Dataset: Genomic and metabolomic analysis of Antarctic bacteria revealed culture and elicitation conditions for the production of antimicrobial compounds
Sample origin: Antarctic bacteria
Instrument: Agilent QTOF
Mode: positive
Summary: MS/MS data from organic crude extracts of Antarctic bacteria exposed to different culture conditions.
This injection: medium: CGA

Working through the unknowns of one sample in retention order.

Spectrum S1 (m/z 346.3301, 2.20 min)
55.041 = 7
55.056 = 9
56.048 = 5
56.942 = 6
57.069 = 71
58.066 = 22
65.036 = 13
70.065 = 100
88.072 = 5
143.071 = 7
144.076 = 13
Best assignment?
Likely formula C20H43NO3 ([M+H]+, ion C20H44NO3+).
Fragment ions: 70.065: C4H8N+; 58.066: C3H8N+; 57.069: C4H9+; 56.048: C3H6N+
Ranked candidates for C20H43NO3 [M+H]+: 2-[2-(2-hydroxyethoxy)ethyl-tetradecylamino]ethanol, CCCCCCCCCCCCCCN(CCO)CCOCCO: 0.44; 2-[2-hydroxyethyl(2-tetradecoxyethyl)amino]ethanol, CCCCCCCCCCCCCCOCCN(CCO)CCO: 0.25; other: 0.31

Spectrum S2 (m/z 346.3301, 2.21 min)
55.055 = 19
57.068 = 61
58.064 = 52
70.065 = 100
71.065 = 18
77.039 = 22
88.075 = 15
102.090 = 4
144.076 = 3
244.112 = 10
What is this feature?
Likely formula C20H43NO3 ([M+H]+, ion C20H44NO3+).
Fragment ions: 102.090: C5H12NO+; 88.075: C4H10NO+; 77.039: C6H5+; 70.065: C4H8N+; 58.064: C3H8N+; 57.068: C4H9+; 55.055: C4H7+
Ranked candidates for C20H43NO3 [M+H]+: 2-[2-(2-hydroxyethoxy)ethyl-tetradecylamino]ethanol, CCCCCCCCCCCCCCN(CCO)CCOCCO: 0.44; 2-[2-hydroxyethyl(2-tetradecoxyethyl)amino]ethanol, CCCCCCCCCCCCCCOCCN(CCO)CCO: 0.25; other: 0.31

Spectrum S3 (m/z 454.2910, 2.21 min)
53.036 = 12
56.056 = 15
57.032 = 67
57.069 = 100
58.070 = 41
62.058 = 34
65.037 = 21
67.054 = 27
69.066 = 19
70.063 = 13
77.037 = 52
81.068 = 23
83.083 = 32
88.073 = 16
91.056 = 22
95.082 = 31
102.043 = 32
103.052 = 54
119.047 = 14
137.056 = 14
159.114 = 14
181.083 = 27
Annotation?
Tentatively the lipid LPE 16:0 (C21H44NO7P, [M+H]+).
Fragment ions: 119.047: C8H7O+; 81.068: C6H9+; 77.037: C6H5+; 67.054: C5H7+; 65.037: C5H5+; 62.058: C2H8NO+; 57.069: C4H9+; 57.032: C3H5O+

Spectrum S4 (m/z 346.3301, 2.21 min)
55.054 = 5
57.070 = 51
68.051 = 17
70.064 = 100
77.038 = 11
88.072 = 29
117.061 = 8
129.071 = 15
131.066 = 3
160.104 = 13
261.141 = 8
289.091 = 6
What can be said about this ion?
Likely formula C20H43NO3 ([M+H]+, ion C20H44NO3+).
Fragment ions: 77.038: C6H5+; 70.064: C4H8N+; 57.070: C4H9+; 55.054: C4H7+
Ranked candidates for C20H43NO3 [M+H]+: 2-[2-(2-hydroxyethoxy)ethyl-tetradecylamino]ethanol, CCCCCCCCCCCCCCN(CCO)CCOCCO: 0.44; 2-[2-hydroxyethyl(2-tetradecoxyethyl)amino]ethanol, CCCCCCCCCCCCCCOCCN(CCO)CCO: 0.25; other: 0.31

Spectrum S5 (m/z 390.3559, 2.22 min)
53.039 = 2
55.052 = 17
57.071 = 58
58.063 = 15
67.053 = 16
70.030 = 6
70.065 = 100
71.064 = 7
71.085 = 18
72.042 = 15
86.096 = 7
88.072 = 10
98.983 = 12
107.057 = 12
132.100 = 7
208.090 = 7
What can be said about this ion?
Tentative composition C22H48NO4+.
Fragment ions: 132.100: C6H14NO2+; 86.096: C5H12N+; 71.085: C5H11+; 70.065: C4H8N+; 70.030: C3H4NO+; 67.053: C5H7+; 57.071: C4H9+
Ranked candidates for C22H47NO4 [M+H]+: CCCCCCCCCCCCCCN(CCOCCO)CCOCCO: 0.28; other: 0.72

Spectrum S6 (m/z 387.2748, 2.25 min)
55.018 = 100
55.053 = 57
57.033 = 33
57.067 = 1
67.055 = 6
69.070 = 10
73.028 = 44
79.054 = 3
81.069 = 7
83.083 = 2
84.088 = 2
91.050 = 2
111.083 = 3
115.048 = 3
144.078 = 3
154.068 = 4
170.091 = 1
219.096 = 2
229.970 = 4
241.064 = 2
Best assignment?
Tentative composition C21H39O6+.
Fragment ions: 81.069: C6H9+; 73.028: C3H5O2+; 69.070: C5H9+; 67.055: C5H7+; 57.033: C3H5O+; 55.053: C4H7+; 55.018: C3H3O+

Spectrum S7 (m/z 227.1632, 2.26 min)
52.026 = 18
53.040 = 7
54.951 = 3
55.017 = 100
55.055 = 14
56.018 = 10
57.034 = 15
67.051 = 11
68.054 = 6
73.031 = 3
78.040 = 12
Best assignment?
Likely formula C13H22O3 ([M+H]+, ion C13H23O3+). A better scan would help confirm this.
Fragment ions: 57.034: C3H5O+; 55.055: C4H7+; 55.017: C3H3O+

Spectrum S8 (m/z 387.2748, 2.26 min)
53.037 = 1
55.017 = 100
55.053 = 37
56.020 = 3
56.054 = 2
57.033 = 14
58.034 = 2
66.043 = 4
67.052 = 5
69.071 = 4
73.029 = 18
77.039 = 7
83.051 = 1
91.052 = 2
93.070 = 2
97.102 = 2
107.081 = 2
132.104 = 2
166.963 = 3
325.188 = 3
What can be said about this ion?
Tentative composition C21H39O6+.
Fragment ions: 77.039: C6H5+; 73.029: C3H5O2+; 57.033: C3H5O+; 55.053: C4H7+; 55.017: C3H3O+

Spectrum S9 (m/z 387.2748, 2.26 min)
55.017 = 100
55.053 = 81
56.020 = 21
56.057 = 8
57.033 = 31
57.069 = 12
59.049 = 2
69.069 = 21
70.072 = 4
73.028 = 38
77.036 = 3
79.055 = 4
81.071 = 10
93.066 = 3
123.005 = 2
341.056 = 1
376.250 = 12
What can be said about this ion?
Tentative composition C21H39O6+.
Fragment ions: 81.071: C6H9+; 79.055: C6H7+; 73.028: C3H5O2+; 69.069: C5H9+; 57.069: C4H9+; 57.033: C3H5O+; 55.053: C4H7+; 55.017: C3H3O+

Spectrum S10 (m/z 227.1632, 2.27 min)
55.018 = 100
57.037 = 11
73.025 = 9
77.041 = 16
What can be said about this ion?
Tentative composition C13H23O3+.
Fragment ions: 55.018: C3H3O+

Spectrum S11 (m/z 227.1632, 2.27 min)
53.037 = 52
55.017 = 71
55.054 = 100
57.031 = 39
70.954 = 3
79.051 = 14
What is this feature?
Likely formula C13H22O3 ([M+H]+, ion C13H23O3+). A better scan would help confirm this.
Fragment ions: 55.054: C4H7+; 55.017: C3H3O+

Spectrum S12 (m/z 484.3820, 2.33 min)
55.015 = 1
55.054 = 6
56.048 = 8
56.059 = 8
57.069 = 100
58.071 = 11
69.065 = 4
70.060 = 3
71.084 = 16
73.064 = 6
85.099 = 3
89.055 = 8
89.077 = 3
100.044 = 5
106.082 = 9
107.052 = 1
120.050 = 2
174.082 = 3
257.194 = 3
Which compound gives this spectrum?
Likely formula C24H50O8 ([M+NH4]+, ion C24H54NO8+). Likely class: Organooxygen compounds. A better scan would help confirm this.
Fragment ions: 73.064: C4H9O+; 71.084: C5H11+; 57.069: C4H9+; 55.054: C4H7+
Ranked candidates for C24H50O8 [M+NH4]+: CCCCCCCCCCOCCOCCOCCOCCOCCOCCOCCO: 0.39; other: 0.61

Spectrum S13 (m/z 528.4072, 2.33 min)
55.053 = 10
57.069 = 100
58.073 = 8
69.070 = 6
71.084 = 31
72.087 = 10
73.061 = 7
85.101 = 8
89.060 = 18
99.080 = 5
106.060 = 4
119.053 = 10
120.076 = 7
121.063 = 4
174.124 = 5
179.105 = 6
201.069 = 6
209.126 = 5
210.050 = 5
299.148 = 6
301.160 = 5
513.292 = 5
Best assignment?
[M+NH4]+ of C26H54O9; a weak lead is CCCCCCCCCCOCCOCCOCCOCCOCCOCCOCCOCCO or something close to it. Likely class: Organooxygen compounds.
Fragment ions: 179.105: C11H15O2+; 121.063: C8H9O+; 99.080: C6H11O+; 89.060: C4H9O2+; 85.101: C6H13+; 71.084: C5H11+; 69.070: C5H9+; 57.069: C4H9+; 55.053: C4H7+
Ranked candidates for C26H54O9 [M+NH4]+: CCCCCCCCCCOCCOCCOCCOCCOCCOCCOCCOCCO: 0.58; other: 0.42

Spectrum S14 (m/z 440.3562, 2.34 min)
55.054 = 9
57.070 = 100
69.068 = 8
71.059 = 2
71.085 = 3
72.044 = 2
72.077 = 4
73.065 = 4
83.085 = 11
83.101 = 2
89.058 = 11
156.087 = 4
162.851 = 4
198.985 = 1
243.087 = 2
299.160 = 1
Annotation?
Likely formula C22H46O7 ([M+NH4]+, ion C22H50NO7+). Likely class: Organooxygen compounds.
Fragment ions: 89.058: C4H9O2+; 83.085: C6H11+; 57.070: C4H9+; 55.054: C4H7+
Ranked candidates for C22H46O7 [M+NH4]+: CCCCCCCCCCOCCOCCOCCOCCOCCOCCO: 0.50; other: 0.50

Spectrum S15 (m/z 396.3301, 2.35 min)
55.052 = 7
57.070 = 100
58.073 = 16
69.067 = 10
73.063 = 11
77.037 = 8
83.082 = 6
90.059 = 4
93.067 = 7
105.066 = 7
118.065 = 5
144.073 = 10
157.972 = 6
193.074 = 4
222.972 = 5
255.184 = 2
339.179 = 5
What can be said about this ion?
Likely formula C20H42O6 ([M+NH4]+, ion C20H46NO6+). A better scan would help confirm this.
Fragment ions: 77.037: C6H5+; 57.070: C4H9+
Ranked candidates for C20H42O6 [M+NH4]+: 2-[2-[2-[2-(2-decoxyethoxy)ethoxy]ethoxy]ethoxy]ethanol, CCCCCCCCCCOCCOCCOCCOCCOCCO: 0.27; 2-[2-[12-[2-(2-hydroxyethoxy)ethoxy]dodecoxy]ethoxy]ethanol, OCCOCCOCCCCCCCCCCCCOCCOCCO: 0.06; other: 0.67
